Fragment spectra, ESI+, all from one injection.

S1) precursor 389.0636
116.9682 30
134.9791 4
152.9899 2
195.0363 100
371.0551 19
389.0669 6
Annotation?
Possibly a dimer of the ion at 195.0363. Neutral losses: H2O to 371.0551. Retention 19.7 min.

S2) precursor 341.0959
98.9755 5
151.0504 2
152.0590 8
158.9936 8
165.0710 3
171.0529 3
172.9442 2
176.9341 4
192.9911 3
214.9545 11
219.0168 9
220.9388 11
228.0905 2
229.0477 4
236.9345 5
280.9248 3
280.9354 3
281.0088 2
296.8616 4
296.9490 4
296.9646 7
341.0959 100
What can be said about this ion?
Unassigned. Retention 18.7 min.

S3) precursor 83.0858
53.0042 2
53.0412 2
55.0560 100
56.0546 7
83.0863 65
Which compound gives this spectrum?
Ion formula probably C6H11+. Another ion of the same compound would help confirm this. Retention 18.2 min.

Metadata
Sample origin: Mus musculus
Run details: method: QTOF positive mode; material: sciatic nerve; treatment: control diet; strain: BKS (C57BLKS/J); genotype: wild type; time: 36 weeks of age
Study: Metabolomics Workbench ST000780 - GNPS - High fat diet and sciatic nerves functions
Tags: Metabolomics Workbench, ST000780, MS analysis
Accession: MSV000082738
